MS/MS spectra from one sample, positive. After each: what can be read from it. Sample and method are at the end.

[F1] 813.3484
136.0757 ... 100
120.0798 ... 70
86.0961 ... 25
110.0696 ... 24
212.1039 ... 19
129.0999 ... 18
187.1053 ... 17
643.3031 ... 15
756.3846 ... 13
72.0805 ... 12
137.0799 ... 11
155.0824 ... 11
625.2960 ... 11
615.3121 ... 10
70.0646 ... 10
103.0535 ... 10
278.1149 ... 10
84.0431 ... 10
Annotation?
Fragments with one fitting formula: 103.0535 C8H7+, 86.0961 C5H12N+, 72.0805 C4H10N+, 70.0646 C4H8N+. Retention 289 s.

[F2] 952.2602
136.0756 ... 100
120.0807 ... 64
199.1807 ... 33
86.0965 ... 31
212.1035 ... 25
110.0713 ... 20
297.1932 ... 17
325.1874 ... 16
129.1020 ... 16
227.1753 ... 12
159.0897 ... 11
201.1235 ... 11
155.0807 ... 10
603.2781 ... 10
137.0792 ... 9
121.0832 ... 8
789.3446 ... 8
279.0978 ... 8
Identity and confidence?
Fragments with one fitting formula: 120.0807 C8H10N+, 86.0965 C5H12N+. Retention 290 s.

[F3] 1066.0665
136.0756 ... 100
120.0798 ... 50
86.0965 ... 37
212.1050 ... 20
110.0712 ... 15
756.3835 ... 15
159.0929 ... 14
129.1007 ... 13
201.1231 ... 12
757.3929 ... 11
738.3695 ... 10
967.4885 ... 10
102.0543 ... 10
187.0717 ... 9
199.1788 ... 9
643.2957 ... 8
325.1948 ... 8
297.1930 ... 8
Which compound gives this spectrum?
Fragments with one fitting formula: 102.0543 C4H8NO2+, 86.0965 C5H12N+. Retention 292 s.

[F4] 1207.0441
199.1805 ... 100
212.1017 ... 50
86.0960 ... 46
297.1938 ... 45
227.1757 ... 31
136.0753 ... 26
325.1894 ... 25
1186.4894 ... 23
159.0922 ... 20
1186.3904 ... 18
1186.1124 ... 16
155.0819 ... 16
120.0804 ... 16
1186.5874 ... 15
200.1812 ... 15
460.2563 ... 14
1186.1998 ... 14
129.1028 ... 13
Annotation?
Fragments with one fitting formula: 120.0804 C8H10N+, 86.0960 C5H12N+. Retention 296 s.

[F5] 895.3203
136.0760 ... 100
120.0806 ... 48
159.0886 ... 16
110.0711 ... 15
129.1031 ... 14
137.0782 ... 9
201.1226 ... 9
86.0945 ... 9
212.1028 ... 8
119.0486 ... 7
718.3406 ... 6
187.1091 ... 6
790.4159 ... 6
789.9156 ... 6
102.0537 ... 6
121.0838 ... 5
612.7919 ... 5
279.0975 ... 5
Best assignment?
Fragments with one fitting formula: 136.0760 C8H10NO+, 120.0806 C8H10N+. Retention 296 s.

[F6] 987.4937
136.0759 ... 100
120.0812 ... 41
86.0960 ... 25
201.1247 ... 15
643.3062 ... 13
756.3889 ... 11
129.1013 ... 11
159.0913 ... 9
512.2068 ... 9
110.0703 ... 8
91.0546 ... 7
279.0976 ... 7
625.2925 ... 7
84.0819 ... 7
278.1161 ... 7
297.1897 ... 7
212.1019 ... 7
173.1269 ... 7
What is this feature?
Fragments with one fitting formula: 159.0913 C10H11N2+, 120.0812 C8H10N+, 91.0546 C7H7+, 86.0960 C5H12N+. Retention 301 s.

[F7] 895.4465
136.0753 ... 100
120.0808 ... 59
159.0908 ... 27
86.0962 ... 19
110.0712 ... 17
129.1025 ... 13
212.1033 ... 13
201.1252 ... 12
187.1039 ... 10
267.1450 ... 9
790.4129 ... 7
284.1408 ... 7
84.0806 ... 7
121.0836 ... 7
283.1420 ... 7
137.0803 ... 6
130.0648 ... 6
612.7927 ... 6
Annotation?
Fragments with one fitting formula: 130.0648 C9H8N+, 120.0808 C8H10N+, 86.0962 C5H12N+, 84.0806 C5H10N+. Retention 301 s.

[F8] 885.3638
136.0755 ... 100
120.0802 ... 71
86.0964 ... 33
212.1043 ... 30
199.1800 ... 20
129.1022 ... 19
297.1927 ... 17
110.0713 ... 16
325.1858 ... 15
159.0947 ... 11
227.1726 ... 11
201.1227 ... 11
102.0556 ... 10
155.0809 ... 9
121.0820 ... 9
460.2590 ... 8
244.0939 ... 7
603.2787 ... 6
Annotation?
Fragments with one fitting formula: 120.0802 C8H10N+, 102.0556 C4H8NO2+, 86.0964 C5H12N+. Retention 307 s.

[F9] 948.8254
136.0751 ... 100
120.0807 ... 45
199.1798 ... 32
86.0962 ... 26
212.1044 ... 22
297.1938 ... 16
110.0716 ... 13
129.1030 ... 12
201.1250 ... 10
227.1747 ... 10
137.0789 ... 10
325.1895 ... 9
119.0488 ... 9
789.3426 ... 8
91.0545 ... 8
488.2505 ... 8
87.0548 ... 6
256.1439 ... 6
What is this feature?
Fragments with one fitting formula: 120.0807 C8H10N+, 91.0545 C7H7+, 87.0548 C3H7N2O+, 86.0962 C5H12N+. Retention 314 s.

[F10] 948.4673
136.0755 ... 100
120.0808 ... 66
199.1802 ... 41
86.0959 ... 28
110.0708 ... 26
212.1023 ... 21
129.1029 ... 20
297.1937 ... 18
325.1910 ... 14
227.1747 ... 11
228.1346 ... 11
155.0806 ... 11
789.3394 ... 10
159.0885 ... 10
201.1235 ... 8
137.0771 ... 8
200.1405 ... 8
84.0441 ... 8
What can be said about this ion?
Fragments with one fitting formula: 120.0808 C8H10N+, 110.0708 C5H8N3+, 86.0959 C5H12N+, 84.0441 C4H6NO+. Retention 315 s.

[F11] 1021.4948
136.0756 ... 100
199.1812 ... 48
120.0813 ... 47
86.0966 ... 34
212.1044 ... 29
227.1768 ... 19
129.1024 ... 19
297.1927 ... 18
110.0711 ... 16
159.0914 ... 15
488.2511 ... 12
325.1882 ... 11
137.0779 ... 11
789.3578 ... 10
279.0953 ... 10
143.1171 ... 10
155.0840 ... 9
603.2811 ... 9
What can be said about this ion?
Fragments with one fitting formula: 159.0914 C10H11N2+, 120.0813 C8H10N+, 86.0966 C5H12N+. Retention 321 s.

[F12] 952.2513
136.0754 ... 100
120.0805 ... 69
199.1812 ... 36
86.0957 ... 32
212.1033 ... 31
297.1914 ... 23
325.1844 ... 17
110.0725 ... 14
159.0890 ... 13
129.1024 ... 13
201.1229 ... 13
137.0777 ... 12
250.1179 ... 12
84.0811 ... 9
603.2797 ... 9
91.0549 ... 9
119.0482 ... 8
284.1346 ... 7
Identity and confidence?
Fragments with one fitting formula: 120.0805 C8H10N+, 91.0549 C7H7+, 86.0957 C5H12N+, 84.0811 C5H10N+. Retention 325 s.

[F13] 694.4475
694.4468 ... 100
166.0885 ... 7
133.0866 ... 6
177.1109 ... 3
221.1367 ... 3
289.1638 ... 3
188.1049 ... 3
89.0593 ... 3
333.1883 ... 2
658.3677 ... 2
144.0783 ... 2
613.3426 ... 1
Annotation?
Fragments with one fitting formula: 133.0866 C6H13O3+, 89.0593 C4H9O2+. Retention 494 s.

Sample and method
Source: Homo sapiens
Mass spectrometer: maXis
Sample metadata: extract: methanol; material: saliva; time: time point 6
Study: SEED - Saliva Metabolomics
MassIVE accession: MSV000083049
